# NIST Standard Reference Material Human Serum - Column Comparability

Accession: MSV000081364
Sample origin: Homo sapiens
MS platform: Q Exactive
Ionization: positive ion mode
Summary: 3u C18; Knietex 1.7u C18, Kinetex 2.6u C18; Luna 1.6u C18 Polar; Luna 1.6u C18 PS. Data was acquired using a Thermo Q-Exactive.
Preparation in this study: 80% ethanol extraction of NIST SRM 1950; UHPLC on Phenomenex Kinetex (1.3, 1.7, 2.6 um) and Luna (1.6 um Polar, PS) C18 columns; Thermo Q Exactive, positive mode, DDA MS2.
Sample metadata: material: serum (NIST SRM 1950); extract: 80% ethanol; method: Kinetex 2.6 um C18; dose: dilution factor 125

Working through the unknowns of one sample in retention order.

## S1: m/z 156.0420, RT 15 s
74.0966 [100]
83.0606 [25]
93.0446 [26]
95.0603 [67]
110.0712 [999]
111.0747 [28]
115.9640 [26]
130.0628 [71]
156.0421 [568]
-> Reads as inorganic or metal-containing ion. A better scan would help confirm this.

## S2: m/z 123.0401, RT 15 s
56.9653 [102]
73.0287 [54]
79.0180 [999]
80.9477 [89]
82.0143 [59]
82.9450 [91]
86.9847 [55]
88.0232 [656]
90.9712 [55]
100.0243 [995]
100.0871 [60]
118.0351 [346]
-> Probably not a sample metabolite as such: magnesium adduct ion, MgC4H7N2O+. A better scan would help confirm this.

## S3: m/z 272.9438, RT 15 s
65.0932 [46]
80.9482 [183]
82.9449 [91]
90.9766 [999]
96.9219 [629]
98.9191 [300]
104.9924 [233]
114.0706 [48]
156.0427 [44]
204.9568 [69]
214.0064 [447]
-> Reads as inorganic or metal-containing ion.

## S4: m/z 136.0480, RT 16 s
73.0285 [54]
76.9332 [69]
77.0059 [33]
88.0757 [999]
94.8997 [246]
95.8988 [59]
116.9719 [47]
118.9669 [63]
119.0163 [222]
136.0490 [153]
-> Tentative composition C4H7N3NaO+. Possibly formed in the source.

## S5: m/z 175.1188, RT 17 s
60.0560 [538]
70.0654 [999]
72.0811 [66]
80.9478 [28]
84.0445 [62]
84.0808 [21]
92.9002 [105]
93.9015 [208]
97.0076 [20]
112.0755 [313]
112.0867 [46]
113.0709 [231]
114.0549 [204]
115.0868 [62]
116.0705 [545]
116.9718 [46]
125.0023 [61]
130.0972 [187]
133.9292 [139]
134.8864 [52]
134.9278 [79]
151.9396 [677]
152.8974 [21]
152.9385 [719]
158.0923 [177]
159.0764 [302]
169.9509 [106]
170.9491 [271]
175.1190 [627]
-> [M+H]+ of C6H14N4O2; best candidate, uncertain: Arginine, NC(N)=NCCCC(N)C(=O)O.
Peaks:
  70.0654 C4H8N+
  72.0811 C4H10N+
  84.0445 C4H6NO+
  112.0867 C5H10N3+
  113.0709 C5H9N2O+
  114.0549 C5H8NO2+
  115.0868 C5H11N2O+
  116.0705 C5H10NO2+
  130.0972 C5H12N3O+
  158.0923 C6H12N3O2+
  175.1190 precursor
Possible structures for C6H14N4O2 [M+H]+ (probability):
  0.59 Arginine, NC(N)=NCCCC(N)C(=O)O
  0.41 not listed

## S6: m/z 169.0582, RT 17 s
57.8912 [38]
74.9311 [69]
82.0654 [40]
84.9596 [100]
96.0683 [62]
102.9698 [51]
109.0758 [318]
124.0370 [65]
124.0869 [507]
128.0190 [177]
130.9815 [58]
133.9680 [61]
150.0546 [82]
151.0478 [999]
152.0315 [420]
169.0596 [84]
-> [M+Na]+ of C5H10N2O3, probably Glutamine, NC(=O)CCC(N)C(=O)O.
Peaks:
  82.0654 C5H8N+
  124.0370 C4H7NNaO2+
  151.0478 C5H8N2NaO2+
  152.0315 C5H7NNaO3+
  169.0596 precursor
Possible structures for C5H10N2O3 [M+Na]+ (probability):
  0.80 Glutamine, NC(=O)CCC(N)C(=O)O
  0.20 not listed

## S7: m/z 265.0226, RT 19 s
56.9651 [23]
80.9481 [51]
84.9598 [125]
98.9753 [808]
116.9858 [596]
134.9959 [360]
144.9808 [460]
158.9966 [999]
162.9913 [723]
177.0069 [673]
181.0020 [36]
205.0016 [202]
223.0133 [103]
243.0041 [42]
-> Probably not a sample metabolite as such: calcium adduct ion, CaC7H13O8+.

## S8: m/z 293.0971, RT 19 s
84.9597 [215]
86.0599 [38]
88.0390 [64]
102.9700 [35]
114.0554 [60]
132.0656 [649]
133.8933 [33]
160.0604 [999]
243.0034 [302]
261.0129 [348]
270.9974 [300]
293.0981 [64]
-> [M+H]+ of C10H16N2O8, probably EDTA, O=C(O)CN(CCN(CC(=O)O)CC(=O)O)CC(=O)O. A better scan would help confirm this.
Peaks:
  88.0390 C3H6NO2+
  114.0554 C5H8NO2+
  132.0656 C5H10NO3+
  160.0604 C6H10NO4+ (*CCN(CC(=O)O)CC(=O)O)
  293.0981 precursor
Possible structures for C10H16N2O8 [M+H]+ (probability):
  0.74 EDTA, O=C(O)CN(CCN(CC(=O)O)CC(=O)O)CC(=O)O
  0.26 not listed

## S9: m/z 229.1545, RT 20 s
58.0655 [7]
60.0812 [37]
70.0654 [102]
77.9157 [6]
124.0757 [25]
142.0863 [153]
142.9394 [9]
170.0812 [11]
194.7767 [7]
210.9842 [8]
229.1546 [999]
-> [M]+ of C11H21N2O3; best candidate, uncertain: Tmap, CC(C(=O)N1CCCC1C(=O)[O-])[N+](C)(C)C.
Peaks:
  58.0655 C3H8N+
  60.0812 C3H10N+
  70.0654 C4H8N+
  124.0757 C7H10NO+
  142.0863 C7H12NO2+
  170.0812 C8H12NO3+
  229.1546 precursor
Possible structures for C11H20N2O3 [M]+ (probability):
  0.70 Tmap, CC(C(=O)N1CCCC1C(=O)[O-])[N+](C)(C)C
  0.30 not listed

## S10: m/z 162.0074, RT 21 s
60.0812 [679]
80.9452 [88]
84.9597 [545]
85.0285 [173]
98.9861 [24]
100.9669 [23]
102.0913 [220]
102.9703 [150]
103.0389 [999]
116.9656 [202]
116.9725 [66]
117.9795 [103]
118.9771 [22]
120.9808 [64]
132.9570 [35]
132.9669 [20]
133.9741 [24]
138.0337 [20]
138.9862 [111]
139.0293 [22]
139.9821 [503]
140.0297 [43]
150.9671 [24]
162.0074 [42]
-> Reads as metal adduct ion.

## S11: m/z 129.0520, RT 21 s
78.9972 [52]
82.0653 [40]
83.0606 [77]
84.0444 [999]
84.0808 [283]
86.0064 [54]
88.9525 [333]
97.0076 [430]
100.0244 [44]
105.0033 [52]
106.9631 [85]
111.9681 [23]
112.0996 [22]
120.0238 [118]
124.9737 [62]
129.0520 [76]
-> No confident formula. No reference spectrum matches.

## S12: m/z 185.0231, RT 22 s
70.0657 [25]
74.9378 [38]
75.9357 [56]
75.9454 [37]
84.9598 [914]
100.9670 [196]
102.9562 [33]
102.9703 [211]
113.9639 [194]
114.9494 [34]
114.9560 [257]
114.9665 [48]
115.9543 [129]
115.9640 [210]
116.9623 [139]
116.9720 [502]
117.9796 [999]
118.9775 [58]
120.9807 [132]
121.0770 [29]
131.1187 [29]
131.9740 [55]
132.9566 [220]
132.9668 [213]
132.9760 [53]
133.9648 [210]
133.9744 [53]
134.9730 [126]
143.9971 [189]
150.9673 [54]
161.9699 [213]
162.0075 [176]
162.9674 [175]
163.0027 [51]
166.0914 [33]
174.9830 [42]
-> Reads as inorganic or metal-containing ion.

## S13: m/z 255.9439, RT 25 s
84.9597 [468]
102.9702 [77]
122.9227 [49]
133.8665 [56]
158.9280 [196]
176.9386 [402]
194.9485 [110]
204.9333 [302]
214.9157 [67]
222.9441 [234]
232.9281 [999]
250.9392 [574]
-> Reads as inorganic or metal-containing ion.

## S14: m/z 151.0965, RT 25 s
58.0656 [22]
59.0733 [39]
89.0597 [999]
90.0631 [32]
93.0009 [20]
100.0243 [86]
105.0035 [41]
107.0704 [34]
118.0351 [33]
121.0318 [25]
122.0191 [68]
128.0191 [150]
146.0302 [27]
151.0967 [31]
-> [M+H]+ of C6H14O4, probably Triethylene glycol, OCCOCCOCCO.
Peaks:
  89.0597 C4H9O2+ (*CCOCCO)
  151.0967 precursor
Possible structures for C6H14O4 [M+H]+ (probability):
  0.79 Triethylene glycol, OCCOCCOCCO
  0.21 not listed

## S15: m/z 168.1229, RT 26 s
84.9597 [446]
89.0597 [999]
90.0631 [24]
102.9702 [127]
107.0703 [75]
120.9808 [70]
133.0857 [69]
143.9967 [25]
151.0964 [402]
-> [M+NH4]+ of C6H14O4, probably Triethylene glycol, OCCOCCOCCO. Class: Organooxygen compounds.
Peaks:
  89.0597 C4H9O2+ (*CCOCCO)
  107.0703 C4H11O3+ (*OCCOCCO)
  133.0857 C6H13O3+
  151.0964 C6H15O4+
Possible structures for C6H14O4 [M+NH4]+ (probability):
  0.81 Triethylene glycol, OCCOCCOCCO
  0.19 not listed

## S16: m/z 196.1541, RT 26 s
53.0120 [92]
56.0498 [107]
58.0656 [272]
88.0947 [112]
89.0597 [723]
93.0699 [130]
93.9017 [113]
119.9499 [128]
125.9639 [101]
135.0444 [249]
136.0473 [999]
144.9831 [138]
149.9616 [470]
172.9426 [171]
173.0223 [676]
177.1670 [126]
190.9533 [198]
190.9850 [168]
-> Tentative composition C8H22NO4+. A better scan would help confirm this.
